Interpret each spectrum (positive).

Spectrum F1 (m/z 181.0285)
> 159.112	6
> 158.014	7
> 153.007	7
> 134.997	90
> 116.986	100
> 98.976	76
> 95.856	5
Reads as calcium adduct ion (CaC6H9N2O2+). Estimated probability 0.89. Retention time: 18.1 min.

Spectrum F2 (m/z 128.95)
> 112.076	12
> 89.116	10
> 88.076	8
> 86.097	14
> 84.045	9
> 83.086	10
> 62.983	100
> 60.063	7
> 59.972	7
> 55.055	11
Unassigned. Retention time: 18.1 min.

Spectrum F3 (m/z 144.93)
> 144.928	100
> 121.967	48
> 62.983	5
Likely inorganic or metal-containing ion. This scan alone may not settle the call. Estimated probability 0.78. Retention time: 18.2 min.

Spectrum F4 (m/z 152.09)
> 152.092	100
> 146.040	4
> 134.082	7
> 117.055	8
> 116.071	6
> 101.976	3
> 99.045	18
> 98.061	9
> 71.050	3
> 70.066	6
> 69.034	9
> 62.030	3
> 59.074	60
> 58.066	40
No confident match or formula. Retention time: 18.2 min.

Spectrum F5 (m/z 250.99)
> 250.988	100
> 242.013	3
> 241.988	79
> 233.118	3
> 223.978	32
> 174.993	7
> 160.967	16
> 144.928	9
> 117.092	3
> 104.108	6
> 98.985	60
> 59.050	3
Likely inorganic or metal-containing ion. Estimated probability 0.80. Retention time: 18.2 min.

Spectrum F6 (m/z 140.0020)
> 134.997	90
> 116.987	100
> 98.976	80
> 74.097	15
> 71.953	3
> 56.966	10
Likely inorganic or metal-containing ion. Estimated probability 0.80. Retention time: 18.2 min.

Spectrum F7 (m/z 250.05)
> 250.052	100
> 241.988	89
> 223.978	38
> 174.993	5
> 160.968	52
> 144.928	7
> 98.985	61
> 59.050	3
Likely inorganic or metal-containing ion. Estimated probability 0.80. Retention time: 18.3 min.

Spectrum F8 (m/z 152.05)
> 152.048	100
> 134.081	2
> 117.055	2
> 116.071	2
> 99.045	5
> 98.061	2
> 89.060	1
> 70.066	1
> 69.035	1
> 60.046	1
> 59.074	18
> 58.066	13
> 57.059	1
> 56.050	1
Low-mass fragments fit 89.060 C4H9O2+, 70.066 C4H8N+. Retention time: 18.3 min.

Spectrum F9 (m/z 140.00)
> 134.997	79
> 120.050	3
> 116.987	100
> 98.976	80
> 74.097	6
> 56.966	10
Likely inorganic or metal-containing ion. Estimated probability 0.80. Retention time: 18.4 min.

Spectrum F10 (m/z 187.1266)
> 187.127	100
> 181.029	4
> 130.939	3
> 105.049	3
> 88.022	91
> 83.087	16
No confident match or formula. Retention time: 18.4 min.

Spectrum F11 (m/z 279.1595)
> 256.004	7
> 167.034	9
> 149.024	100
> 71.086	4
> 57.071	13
Unassigned. Retention time: 18.5 min.

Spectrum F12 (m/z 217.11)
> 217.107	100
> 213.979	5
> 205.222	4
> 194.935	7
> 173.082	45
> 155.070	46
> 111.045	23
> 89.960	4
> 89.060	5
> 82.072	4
No confident match or formula. Retention time: 18.6 min.

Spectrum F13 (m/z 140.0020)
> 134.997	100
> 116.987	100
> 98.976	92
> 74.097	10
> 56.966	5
Likely inorganic or metal-containing ion. Estimated probability 0.80. Retention time: 18.6 min.

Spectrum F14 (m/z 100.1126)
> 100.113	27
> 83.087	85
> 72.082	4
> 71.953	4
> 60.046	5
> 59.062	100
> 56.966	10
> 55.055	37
Unassigned. Retention time: 18.6 min.

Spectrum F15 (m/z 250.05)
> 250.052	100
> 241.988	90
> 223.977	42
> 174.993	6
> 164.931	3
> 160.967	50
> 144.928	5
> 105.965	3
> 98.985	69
Likely inorganic or metal-containing ion. Estimated probability 0.80. Retention time: 18.6 min.

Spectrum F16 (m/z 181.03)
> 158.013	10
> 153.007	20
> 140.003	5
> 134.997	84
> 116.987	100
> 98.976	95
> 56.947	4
Reads as calcium adduct ion (CaC9H10Na+). Estimated probability 0.95. Retention time: 18.7 min.

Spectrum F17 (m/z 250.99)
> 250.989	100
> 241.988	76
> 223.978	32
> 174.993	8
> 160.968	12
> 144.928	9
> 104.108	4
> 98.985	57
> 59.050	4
Likely inorganic or metal-containing ion. Estimated probability 0.80. Retention time: 18.7 min.

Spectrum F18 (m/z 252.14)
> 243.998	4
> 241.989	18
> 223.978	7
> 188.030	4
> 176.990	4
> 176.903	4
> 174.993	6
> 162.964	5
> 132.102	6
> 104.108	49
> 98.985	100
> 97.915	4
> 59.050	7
Low-mass fragments fit 132.102 C6H14NO2+, 104.108 C5H14NO+. Retention time: 18.7 min.

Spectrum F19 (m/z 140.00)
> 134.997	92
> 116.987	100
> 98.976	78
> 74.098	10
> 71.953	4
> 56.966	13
Likely inorganic or metal-containing ion. Estimated probability 0.80. Retention time: 18.8 min.

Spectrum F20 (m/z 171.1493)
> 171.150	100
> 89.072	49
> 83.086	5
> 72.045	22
Low-mass fragments fit 89.072 C3H9N2O+, 83.086 C6H11+. Retention time: 18.8 min.

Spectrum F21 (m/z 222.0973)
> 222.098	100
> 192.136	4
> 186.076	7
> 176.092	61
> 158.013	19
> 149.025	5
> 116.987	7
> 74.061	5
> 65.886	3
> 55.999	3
Not annotated. Retention time: 18.8 min.

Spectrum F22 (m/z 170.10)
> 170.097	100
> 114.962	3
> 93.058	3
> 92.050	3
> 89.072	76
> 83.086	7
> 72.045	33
Low-mass fragments fit 83.086 C6H11+. Retention time: 18.9 min.

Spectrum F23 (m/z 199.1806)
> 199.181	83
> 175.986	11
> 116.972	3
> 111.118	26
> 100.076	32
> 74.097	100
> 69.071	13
Low-mass fragments fit 111.118 C8H15+, 100.076 C5H10NO+. Retention time: 18.9 min.

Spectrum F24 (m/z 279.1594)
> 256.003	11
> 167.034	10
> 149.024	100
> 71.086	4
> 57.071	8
Not annotated. Retention time: 18.9 min.

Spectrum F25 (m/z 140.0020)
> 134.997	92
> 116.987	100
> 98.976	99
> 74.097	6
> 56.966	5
Likely inorganic or metal-containing ion. Estimated probability 0.80. Retention time: 19.0 min.

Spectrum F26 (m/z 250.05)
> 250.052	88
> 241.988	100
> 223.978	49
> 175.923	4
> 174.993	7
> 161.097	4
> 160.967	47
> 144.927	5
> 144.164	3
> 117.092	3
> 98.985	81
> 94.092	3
Likely inorganic or metal-containing ion. Estimated probability 0.80. Retention time: 19.0 min.

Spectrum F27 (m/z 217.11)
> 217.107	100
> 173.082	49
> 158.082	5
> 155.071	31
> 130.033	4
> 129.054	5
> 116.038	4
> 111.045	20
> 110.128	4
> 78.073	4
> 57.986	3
Unknown. Retention time: 19.0 min.

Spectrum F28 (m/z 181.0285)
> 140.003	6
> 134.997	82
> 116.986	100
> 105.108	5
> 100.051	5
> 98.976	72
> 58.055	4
Reads as calcium adduct ion (CaC6H9N2O2+). Estimated probability 0.89. Retention time: 19.0 min.

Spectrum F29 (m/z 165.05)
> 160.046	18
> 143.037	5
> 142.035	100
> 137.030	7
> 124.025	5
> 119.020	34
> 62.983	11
Reads as magnesium adduct ion (MgC6H9N2O2+). Estimated probability 0.94. Retention time: 19.1 min.

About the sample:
Species: Bradyrhizobium
Mass spectrometer: Q Exactive
Study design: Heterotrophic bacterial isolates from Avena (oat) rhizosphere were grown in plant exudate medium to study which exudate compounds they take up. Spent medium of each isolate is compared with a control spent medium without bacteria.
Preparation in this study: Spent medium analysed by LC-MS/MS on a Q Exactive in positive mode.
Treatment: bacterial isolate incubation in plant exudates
Method: Q Exactive, positive mode, LC-MS/MS
Material: spent medium
Strain: URHA0013
Data set: Avena isolates exudates uptake
